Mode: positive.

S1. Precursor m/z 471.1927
(337.108, 100) C18H18NaO5+
(261.110, 27)
(338.105, 18)
(339.109, 6)
(262.113, 5)
(105.028, 4)
(243.056, 4)
(273.047, 4)
(251.082, 4)
(165.051, 4)
(237.072, 4)
(448.224, 4)
(157.079, 3)
(265.103, 3)
(259.069, 3)
(336.992, 3)
(337.161, 3)
(337.015, 3)
Call: Likely formula C24H32O8 ([M+Na]+, ion C24H32NaO8+). A better scan would help confirm this. Confidence 0.70. tR 55 s.

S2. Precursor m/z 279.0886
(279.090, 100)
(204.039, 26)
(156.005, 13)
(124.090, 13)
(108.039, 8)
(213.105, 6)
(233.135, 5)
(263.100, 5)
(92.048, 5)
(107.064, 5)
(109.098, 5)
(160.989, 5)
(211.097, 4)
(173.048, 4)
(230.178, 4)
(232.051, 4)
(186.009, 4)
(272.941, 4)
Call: Ion formula probably C12H15N4O2S+. tR 144 s.

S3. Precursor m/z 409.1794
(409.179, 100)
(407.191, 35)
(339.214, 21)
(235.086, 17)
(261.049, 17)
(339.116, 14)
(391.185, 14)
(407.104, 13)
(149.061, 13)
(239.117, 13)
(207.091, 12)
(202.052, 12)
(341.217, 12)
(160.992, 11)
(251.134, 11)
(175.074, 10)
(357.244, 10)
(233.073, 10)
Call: Ion formula probably C19H30NaO8+. This ion alone may not settle the call. Much of the strong signal is not assigned to this ion. tR 145 s.

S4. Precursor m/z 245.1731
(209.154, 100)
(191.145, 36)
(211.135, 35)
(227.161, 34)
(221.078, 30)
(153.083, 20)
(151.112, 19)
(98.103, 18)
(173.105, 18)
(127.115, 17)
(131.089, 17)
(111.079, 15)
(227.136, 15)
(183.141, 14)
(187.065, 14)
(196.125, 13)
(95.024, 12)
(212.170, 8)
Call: Ion formula probably C13H25O4+. tR 167 s.

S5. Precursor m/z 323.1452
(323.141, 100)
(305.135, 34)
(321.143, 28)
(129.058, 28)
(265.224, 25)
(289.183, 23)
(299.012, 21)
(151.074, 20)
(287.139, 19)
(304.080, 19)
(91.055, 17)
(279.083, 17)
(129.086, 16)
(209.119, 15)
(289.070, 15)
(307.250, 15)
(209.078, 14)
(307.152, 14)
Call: Mass differences fit H2O to 305.135. Low-mass fragments fit 91.055 C7H7+. Commonly read as 91.055 (benzyl or tropylium), though other structures fit. tR 170 s.

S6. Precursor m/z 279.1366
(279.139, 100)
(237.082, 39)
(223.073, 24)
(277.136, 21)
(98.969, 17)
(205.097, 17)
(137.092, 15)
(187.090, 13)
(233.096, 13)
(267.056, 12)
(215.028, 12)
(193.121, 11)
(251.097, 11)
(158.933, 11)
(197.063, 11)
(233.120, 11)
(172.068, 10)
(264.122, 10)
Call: Ion formula probably C19H19O2+. A better scan would help confirm this. Much of the strong signal is not assigned to this ion. tR 199 s.

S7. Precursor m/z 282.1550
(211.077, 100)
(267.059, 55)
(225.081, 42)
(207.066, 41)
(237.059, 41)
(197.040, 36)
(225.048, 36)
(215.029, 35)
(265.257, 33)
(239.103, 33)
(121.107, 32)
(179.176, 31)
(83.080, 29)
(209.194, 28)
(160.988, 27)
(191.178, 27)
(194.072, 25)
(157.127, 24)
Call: No confident match or formula. tR 206 s.

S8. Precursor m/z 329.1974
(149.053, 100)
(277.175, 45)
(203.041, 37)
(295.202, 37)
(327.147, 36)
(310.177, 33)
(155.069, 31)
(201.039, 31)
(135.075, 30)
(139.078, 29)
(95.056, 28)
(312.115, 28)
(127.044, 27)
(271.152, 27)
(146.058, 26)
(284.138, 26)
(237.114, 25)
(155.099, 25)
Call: Mass differences fit C2H7N to 284.138. tR 206 s.

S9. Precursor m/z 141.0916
(95.085, 100) C7H11+ (CH2O2 lost)
(141.090, 59) precursor
(123.080, 48) C8H11O+ (H2O lost)
(123.040, 36)
(99.083, 22)
(114.071, 15)
(96.091, 13)
(118.002, 5)
Call: Likely formula C8H12O2 ([M+H]+, ion C8H13O2+). A better scan would help confirm this. Confidence 0.92. tR 217 s.

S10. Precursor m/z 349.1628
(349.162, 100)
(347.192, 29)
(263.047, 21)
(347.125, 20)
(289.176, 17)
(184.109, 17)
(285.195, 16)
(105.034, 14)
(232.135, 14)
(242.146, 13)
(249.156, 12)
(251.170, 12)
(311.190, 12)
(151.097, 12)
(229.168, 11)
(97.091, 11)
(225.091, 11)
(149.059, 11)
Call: Ion formula probably C19H25O6+. The call may need more than this one scan. Much of the strong signal is not assigned to this ion. tR 220 s.

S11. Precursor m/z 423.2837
(240.232, 100) C15H30NO+
(241.234, 14)
(180.991, 12)
(421.249, 10)
(241.191, 7) C13H25N2O2+
(233.082, 7)
(421.183, 7)
(261.094, 6)
(288.199, 6) C15H30NO2S+
(403.267, 5)
(366.110, 5)
(105.066, 5) C3H9N2O2+
(201.111, 5) C10H17O4+
(297.175, 5) C13H29O5S+
(105.010, 5) C2H5N2OS+
(251.104, 4) C9H19N2O4S+
(251.152, 4)
(189.113, 4) C9H17O4+
Call: Tentatively CCCCCCCCCCCC(=O)NCCC[N+](C)(C)CC(O)CS(=O)(=O)[O-] or a related isomer (C20H42N2O5S, [M+H]+). A better scan would help confirm this. Confidence 0.60. tR 274 s.
Candidates for C20H42N2O5S [M+H]+, with the chance of each: CCCCCCCCCCCC(=O)NCCC[N+](C)(C)CC(O)CS(=O)(=O)[O-], p=60%; none of these, p=40%

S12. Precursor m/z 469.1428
(261.111, 100)
(469.145, 93) precursor
(233.081, 30) C13H13O4+
(467.145, 12)
(262.115, 11)
(259.092, 11) C13H16NaO4+
(337.098, 9)
(449.272, 8)
(467.253, 8)
(325.140, 7)
(181.038, 7)
(197.119, 7) C11H17O3+
(95.051, 7) C6H7O+
(257.066, 6) C11H13O7+
(135.083, 6)
(173.097, 6) C12H13O+
(353.045, 6)
(163.102, 6)
Call: Ion formula probably C23H26NaO9+. This ion alone may not settle the call. Confidence 0.74. tR 278 s.

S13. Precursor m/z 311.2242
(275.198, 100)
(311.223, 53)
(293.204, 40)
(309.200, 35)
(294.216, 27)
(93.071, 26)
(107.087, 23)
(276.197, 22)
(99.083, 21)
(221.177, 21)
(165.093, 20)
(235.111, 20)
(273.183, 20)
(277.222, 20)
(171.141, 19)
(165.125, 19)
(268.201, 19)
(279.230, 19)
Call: Ion formula probably C18H31O4+. A better scan would help confirm this. Much of the strong signal is not assigned to this ion. tR 293 s.

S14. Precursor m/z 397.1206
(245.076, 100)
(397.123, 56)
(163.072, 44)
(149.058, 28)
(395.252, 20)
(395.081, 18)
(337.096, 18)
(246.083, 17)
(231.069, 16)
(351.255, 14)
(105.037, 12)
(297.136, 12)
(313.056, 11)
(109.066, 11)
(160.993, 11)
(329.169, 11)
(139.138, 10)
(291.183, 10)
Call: Ranked ion formulas (unconfirmed): C21H21N2O4S+ (61% of fragment height). tR 340 s.

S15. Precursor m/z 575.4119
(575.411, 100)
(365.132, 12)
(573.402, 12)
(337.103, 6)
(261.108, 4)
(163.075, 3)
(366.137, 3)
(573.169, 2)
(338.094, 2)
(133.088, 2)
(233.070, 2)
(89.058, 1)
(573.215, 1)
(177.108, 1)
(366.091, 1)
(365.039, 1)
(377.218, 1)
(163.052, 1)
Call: Ion formula probably C29H60NaO9+. This ion alone may not settle the call. tR 388 s.

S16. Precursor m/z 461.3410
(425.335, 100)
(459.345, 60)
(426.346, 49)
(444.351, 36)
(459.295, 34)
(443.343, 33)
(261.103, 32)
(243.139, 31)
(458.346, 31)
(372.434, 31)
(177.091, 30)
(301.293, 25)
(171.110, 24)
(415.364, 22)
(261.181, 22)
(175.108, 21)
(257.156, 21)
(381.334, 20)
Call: Ion formula probably C30H46NaO2+. This ion alone may not settle the call. Much of the strong signal is not assigned to this ion. tR 431 s.

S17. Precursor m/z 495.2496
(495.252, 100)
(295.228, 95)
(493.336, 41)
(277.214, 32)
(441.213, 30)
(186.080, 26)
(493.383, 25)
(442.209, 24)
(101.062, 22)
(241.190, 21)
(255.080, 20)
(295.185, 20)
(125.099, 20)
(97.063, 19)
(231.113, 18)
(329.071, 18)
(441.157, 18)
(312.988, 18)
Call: No annotation. tR 441 s.

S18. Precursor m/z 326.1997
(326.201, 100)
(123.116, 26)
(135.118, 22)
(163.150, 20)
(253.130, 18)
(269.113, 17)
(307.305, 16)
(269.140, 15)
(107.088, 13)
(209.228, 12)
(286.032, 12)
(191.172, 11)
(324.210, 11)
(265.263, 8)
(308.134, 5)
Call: Low-mass fragments fit 163.150 C12H19+, 135.118 C10H15+. tR 444 s.

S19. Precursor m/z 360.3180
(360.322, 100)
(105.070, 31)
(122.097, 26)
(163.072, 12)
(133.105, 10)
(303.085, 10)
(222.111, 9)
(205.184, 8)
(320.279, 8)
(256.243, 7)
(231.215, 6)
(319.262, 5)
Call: Low-mass fragments fit 122.097 C8H12N+, 105.070 C8H9+. tR 486 s.

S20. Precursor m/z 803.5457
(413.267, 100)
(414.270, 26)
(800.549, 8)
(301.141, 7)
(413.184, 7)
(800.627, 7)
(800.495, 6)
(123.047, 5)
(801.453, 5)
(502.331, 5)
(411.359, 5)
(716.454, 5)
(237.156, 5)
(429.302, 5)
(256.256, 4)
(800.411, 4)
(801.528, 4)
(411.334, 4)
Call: Ion formula probably C48H76NaO8+. A better scan would help confirm this. Confidence 0.81. tR 505 s.

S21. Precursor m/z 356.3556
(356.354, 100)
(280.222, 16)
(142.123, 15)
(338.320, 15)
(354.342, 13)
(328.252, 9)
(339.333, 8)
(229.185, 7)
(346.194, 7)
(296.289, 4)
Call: Ion formula probably C22H46NO2+. A better scan would help confirm this. tR 506 s.

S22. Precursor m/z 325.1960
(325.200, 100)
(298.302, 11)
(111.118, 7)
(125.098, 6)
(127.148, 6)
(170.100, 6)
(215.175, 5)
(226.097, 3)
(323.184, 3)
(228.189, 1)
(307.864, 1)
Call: Low-mass fragments fit 127.148 C9H19+, 111.118 C8H15+. tR 507 s.

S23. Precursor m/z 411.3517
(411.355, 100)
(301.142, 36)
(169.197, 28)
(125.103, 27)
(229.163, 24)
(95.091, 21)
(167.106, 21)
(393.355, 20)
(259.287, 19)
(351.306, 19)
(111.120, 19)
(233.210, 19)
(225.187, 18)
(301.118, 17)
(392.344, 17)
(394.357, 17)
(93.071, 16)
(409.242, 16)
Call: Low-mass fragments fit 93.071 C7H9+. tR 512 s.

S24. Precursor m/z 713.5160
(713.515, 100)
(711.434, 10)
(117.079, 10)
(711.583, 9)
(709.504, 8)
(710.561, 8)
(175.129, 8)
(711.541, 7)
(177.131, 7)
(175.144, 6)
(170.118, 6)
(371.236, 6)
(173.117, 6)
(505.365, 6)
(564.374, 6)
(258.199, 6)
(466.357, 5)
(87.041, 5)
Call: Ion formula probably C38H74NaO10+. This ion alone may not settle the call. tR 541 s.

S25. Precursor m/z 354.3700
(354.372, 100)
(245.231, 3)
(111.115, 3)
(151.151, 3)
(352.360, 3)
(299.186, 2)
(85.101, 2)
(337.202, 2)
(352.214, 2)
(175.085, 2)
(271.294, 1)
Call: Ion formula probably C23H48NO+. A better scan would help confirm this. tR 552 s.

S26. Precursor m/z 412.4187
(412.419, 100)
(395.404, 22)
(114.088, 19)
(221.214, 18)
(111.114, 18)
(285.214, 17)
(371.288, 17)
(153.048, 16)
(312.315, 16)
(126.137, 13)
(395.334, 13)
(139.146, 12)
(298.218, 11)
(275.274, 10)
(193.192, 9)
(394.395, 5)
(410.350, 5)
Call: Ion formula probably C26H54NO2+. A better scan would help confirm this. tR 569 s.

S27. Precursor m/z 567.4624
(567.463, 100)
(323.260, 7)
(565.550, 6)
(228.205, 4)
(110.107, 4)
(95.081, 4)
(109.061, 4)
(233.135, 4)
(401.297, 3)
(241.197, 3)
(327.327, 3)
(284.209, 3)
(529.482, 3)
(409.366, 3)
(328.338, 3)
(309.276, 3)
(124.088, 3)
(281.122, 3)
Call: Ion formula probably C32H64NaO6+. This ion alone may not settle the call. tR 574 s.

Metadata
Species: Homo sapiens
Instrument: maXis
This injection: material: skin swab; method: reverse phase C18, positive ESI, maXis II; extract: 80% methanol; clinical group: deceased; treatment: decomposition of donor body outdoors
Dataset: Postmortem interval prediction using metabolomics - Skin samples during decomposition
